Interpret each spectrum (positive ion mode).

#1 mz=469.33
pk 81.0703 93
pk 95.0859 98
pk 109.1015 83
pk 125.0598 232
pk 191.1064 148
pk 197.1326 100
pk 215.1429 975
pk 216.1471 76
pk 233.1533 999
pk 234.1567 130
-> Low-mass fragments fit 125.0598 C7H9O2+, 109.1015 C8H13+, 95.0859 C7H11+, 81.0703 C6H9+. Retention time: 6.4 min.

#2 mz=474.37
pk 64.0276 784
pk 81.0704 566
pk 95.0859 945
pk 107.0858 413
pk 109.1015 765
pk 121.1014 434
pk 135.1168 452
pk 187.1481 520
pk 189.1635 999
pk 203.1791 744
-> Low-mass fragments fit 135.1168 C10H15+, 121.1014 C9H13+, 109.1015 C8H13+, 107.0858 C8H11+, 95.0859 C7H11+, 81.0704 C6H9+. Retention time: 6.4 min.

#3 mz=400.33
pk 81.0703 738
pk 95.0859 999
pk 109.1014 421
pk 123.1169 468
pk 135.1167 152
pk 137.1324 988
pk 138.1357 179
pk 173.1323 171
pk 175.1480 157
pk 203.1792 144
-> Ion formula probably C27H43O2+. What was isolated is the M+1 isotope of that ion. Retention time: 6.4 min.

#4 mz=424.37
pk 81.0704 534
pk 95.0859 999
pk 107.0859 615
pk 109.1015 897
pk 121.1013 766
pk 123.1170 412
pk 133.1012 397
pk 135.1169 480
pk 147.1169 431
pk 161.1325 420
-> Low-mass fragments fit 161.1325 C12H17+, 147.1169 C11H15+, 135.1169 C10H15+, 133.1012 C10H13+, 123.1170 C9H15+, 121.1013 C9H13+, 109.1015 C8H13+, 107.0859 C8H11+, 95.0859 C7H11+, 81.0704 C6H9+. Retention time: 6.5 min.

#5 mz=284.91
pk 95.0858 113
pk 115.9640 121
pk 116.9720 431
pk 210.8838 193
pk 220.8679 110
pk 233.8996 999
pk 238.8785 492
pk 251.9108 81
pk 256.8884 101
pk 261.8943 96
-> Reads as inorganic or metal-containing ion. Retention time: 6.5 min.

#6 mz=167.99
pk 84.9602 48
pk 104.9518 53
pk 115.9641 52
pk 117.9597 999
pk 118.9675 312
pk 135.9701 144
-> Reads as inorganic or metal-containing ion. Retention time: 6.5 min.

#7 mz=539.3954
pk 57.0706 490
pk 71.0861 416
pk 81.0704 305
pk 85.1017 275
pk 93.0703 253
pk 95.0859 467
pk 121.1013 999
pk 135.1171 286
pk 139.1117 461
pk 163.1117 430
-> Low-mass fragments fit 163.1117 C11H15O+, 139.1117 C9H15O+, 135.1171 C10H15+, 121.1013 C9H13+, 95.0859 C7H11+, 93.0703 C7H9+, 85.1017 C6H13+, 81.0704 C6H9+, 71.0861 C5H11+. Retention time: 6.5 min.

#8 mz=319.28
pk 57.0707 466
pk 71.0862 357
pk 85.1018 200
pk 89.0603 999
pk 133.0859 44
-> Low-mass fragments fit 89.0603 C4H9O2+, 85.1018 C6H13+. Often a marker: 89.0603 (polyethylene glycol unit); isomers are possible. Retention time: 6.5 min.

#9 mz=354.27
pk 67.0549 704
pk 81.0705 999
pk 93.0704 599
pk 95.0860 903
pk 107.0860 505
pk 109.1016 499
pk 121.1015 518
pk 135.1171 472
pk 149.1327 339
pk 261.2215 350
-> Low-mass fragments fit 149.1327 C11H17+, 135.1171 C10H15+, 121.1015 C9H13+, 109.1016 C8H13+, 107.0860 C8H11+, 95.0860 C7H11+, 93.0704 C7H9+, 81.0705 C6H9+. Retention time: 6.5 min.

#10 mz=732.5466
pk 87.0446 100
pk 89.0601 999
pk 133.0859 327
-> Low-mass fragments fit 133.0859 C6H13O3+, 89.0601 C4H9O2+, 87.0446 C4H7O2+. Often a marker: 133.0859 (polyethylene glycol unit), 89.0601 (polyethylene glycol unit); isomers are possible. Retention time: 6.6 min.

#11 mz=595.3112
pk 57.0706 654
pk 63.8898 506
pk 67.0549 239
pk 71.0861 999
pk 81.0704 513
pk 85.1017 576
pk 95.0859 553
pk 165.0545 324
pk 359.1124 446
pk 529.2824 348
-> Low-mass fragments fit 95.0859 C7H11+, 85.1017 C6H13+, 81.0704 C6H9+, 71.0861 C5H11+, 67.0549 C5H7+. Retention time: 6.6 min.

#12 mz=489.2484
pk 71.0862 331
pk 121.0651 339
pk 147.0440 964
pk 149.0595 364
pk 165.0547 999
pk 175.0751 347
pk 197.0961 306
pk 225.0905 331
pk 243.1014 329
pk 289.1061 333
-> Low-mass fragments fit 121.0651 C8H9O+. Retention time: 6.6 min.

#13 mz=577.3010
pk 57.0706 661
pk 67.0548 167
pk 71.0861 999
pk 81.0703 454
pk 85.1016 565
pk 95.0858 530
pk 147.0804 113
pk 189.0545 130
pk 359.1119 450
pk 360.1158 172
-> Low-mass fragments fit 95.0858 C7H11+, 85.1016 C6H13+, 81.0703 C6H9+, 71.0861 C5H11+, 67.0548 C5H7+. Retention time: 6.6 min.

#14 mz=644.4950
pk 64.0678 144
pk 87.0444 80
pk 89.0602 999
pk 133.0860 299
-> Low-mass fragments fit 133.0860 C6H13O3+, 89.0602 C4H9O2+, 87.0444 C4H7O2+. Often a marker: 133.0860 (polyethylene glycol unit), 89.0602 (polyethylene glycol unit); isomers are possible. Retention time: 6.6 min.

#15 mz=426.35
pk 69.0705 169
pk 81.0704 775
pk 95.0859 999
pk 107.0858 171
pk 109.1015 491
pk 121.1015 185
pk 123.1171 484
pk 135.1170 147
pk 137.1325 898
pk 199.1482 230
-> Low-mass fragments fit 137.1325 C10H17+, 135.1170 C10H15+, 123.1171 C9H15+, 121.1015 C9H13+, 109.1015 C8H13+, 107.0858 C8H11+, 95.0859 C7H11+, 81.0704 C6H9+, 69.0705 C5H9+. Retention time: 6.6 min.

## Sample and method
Source: Euphorbiaceae
Mass spectrometer: Q-Exactive Plus
Preparation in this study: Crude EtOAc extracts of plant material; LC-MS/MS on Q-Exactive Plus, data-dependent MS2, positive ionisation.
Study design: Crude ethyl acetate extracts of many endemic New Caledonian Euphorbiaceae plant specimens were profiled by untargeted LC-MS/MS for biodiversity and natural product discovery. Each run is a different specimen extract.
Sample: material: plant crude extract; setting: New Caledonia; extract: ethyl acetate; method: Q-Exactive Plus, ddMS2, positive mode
Study: New Caledonian Euphorbiaceae part2
